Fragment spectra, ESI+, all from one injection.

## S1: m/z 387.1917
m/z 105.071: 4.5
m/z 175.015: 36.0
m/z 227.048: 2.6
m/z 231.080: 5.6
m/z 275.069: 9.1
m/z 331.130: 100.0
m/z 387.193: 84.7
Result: Formula candidates: C19H32O6P+, score 0.54. The first would be C19H31O6P as [M+H]+. Under C19H32O6P+: main product ions: 331.130 C15H24O6P+, 275.069 C11H16O6P+, 231.080 C10H16O4P+, 175.015 C6H8O4P+. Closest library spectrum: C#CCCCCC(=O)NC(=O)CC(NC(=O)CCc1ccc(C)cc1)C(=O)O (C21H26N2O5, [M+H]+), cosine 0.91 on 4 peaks; too weak to name it. RT 43 s.

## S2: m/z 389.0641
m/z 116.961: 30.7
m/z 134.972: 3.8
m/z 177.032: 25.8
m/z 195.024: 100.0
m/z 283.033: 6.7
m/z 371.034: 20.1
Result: Formula candidates: C18H12F3N4OS+, score 0.55. The first would be C18H11F3N4OS as [M+H]+. Under C18H12F3N4OS+: assigned ions: 283.033 C15H8FN2OS+, 116.961 CF3OS+. RT 21 s.

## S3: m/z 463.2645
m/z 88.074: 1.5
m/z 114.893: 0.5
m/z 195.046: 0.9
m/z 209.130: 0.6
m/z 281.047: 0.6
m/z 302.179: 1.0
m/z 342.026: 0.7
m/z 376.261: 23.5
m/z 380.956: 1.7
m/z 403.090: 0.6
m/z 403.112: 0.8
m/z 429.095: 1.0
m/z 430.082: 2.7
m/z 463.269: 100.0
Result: Ion formula probably C21H44KO8+. Another ion of the same compound would help confirm this. RT 32 s.

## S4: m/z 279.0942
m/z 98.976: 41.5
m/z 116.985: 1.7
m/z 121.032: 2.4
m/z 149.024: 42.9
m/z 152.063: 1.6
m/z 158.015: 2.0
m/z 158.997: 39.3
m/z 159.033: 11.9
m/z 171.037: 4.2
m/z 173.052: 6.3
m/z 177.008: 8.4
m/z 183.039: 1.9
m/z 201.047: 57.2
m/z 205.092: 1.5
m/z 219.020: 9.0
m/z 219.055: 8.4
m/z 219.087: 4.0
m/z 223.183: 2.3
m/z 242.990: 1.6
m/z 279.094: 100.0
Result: [M+H]+ of C18H15OP: Triphenylphosphine oxide, O=P(c1ccccc1)(c1ccccc1)c1ccccc1, or an isomer much like it. RT 49 s.

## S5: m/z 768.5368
m/z 376.259: 100.0
m/z 393.286: 68.9 C21H37N4O3+
m/z 751.511: 12.8 C42H67N6O6+ (loss of NH3)
m/z 768.538: 17.2 precursor
Result: C42H70N7O6+; most likely C21H33N3O3 as [2M+NH4]+. No structure assigned. Another ion of the same compound would help confirm this. RT 34 s.

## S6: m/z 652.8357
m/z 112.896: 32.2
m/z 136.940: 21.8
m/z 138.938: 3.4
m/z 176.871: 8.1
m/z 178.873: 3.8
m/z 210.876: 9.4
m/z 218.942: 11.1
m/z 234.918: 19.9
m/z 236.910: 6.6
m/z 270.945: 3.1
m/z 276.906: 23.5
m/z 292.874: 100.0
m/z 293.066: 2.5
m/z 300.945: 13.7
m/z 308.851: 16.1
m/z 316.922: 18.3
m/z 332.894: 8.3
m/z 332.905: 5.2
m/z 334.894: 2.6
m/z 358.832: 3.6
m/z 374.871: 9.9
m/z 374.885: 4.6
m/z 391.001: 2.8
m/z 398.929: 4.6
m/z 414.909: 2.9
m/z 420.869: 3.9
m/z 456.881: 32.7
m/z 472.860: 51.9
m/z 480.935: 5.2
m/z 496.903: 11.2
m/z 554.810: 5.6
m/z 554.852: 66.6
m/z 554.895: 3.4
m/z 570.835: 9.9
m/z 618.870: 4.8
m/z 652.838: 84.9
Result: Likely inorganic or metal-containing ion. RT 26 s.

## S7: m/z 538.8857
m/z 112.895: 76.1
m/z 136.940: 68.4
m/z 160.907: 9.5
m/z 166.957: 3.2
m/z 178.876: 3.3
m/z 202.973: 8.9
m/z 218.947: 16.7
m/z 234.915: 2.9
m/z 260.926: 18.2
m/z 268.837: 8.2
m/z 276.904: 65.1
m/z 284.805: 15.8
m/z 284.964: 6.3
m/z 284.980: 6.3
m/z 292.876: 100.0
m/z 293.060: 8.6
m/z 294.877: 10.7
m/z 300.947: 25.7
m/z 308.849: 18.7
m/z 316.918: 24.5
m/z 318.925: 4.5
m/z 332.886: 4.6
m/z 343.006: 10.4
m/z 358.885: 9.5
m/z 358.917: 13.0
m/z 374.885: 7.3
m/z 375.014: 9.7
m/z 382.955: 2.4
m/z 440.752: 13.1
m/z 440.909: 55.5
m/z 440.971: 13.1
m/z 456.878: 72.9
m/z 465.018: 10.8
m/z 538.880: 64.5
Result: Likely inorganic or metal-containing ion. RT 26 s.

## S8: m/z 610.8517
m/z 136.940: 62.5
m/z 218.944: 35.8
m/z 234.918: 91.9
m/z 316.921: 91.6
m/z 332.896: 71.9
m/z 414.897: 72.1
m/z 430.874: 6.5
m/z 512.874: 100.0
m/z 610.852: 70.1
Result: Likely inorganic or metal-containing ion. RT 26 s.

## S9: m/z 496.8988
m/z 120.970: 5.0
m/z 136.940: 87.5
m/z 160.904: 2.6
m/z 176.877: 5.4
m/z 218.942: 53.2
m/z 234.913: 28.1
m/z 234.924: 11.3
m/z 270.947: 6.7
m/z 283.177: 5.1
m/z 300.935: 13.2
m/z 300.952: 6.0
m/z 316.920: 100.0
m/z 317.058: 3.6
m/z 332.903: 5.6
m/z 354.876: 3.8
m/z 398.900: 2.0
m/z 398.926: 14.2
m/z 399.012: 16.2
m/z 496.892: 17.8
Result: Likely inorganic or metal-containing ion. RT 29 s.

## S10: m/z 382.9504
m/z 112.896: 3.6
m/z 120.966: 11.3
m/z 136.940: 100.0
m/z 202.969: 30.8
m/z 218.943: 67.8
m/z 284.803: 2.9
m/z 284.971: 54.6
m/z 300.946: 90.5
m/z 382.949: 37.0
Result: Likely inorganic or metal-containing ion. RT 25 s.

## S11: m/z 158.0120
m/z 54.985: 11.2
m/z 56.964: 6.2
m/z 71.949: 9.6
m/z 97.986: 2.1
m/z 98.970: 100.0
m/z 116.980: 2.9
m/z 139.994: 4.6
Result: Likely inorganic or metal-containing ion. RT 11 s.

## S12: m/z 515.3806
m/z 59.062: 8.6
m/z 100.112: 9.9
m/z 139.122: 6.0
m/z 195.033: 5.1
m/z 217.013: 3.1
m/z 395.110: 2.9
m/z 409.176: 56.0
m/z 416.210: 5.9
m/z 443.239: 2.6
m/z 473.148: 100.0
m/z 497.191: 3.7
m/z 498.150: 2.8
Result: Fragments with one fitting formula: 139.122 C8H15N2+, 100.112 C6H14N+. RT 48 s.

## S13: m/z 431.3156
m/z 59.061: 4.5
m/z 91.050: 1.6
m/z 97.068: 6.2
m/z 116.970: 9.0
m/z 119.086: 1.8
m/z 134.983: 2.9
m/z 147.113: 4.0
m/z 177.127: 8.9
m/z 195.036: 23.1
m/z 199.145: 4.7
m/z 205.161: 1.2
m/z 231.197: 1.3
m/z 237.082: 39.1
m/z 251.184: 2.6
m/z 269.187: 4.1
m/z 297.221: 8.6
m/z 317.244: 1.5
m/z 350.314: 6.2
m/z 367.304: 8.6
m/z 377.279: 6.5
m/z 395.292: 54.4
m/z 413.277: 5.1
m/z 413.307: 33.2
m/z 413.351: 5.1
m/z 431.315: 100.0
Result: Ion formula probably C27H43O4+. RT 50 s.

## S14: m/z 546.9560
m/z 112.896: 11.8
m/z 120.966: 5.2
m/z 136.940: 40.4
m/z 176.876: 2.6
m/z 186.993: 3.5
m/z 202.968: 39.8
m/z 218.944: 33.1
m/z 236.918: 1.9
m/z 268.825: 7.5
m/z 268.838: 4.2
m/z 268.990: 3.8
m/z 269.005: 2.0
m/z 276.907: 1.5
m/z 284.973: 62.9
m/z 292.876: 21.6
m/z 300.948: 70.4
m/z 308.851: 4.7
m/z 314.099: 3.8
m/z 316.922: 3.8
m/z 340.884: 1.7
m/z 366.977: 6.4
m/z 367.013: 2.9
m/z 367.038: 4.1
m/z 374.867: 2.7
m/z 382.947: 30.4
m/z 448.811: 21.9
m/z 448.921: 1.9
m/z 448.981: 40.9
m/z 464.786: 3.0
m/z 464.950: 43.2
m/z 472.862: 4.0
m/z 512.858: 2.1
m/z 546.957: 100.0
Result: Likely inorganic or metal-containing ion. RT 26 s.

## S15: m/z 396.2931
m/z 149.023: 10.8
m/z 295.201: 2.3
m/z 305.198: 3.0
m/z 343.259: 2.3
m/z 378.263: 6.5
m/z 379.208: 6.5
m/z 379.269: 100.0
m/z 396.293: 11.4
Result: Losses from the precursor: NH3 to 379.269. Formula candidates: C19H42NO7+, score 0.66. The first would be C19H38O7 as [M+NH4]+. RT 44 s.

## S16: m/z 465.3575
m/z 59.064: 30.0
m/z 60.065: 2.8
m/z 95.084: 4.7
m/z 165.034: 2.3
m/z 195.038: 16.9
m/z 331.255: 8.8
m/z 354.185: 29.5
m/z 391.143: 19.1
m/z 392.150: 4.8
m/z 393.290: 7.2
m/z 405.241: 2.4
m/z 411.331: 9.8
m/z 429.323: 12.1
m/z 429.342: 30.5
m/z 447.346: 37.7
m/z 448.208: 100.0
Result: Ion formula probably C28H49O5+. A better scan would help confirm this. RT 55 s.

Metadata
Organism: Homo sapiens
This injection: method: positive mode QTOF; material: fasted plasma; clinical group: healthy control
Study: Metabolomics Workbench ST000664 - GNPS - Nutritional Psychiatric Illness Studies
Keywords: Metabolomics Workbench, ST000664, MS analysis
